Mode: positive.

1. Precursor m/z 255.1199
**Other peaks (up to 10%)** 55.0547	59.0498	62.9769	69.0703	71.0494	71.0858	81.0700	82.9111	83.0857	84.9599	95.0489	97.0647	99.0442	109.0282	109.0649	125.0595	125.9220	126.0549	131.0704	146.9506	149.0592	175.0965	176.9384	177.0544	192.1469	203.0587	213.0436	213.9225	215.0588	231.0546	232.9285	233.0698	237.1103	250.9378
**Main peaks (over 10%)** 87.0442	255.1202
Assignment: C11H20NaO5+; most likely C11H20O5 as [M+Na]+. No structure assigned. Observed at 0.7 min.
Fragment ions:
m/z 55.0547 C4H7+
m/z 59.0498 C3H7O+
m/z 69.0703 C5H9+
m/z 71.0494 C4H7O+
m/z 71.0858 C5H11+
m/z 81.0700 C6H9+
m/z 83.0857 C6H11+
m/z 87.0442 C4H7O2+
m/z 95.0489 C6H7O+
m/z 97.0647 C6H9O+
m/z 99.0442 C5H7O2+
m/z 109.0282 C6H5O2+
m/z 109.0649 C7H9O+
m/z 125.0595 C7H9O2+
m/z 131.0704 C6H11O3+
m/z 149.0592 C9H9O2+
m/z 175.0965 C8H15O4+ (C3H5NaO lost)
m/z 237.1103 C11H18NaO4+ (H2O lost)
m/z 255.1202 C11H20NaO5+ (precursor)

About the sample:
Species: Homo sapiens
Acquired on: Q Exactive
Sample: extract: ethanol-water (9:1); time: day 5; method: C18 reverse phase, positive ESI, Q Exactive; material: arm skin swab
Tags: SEED, untargeted metabolomics, fecal
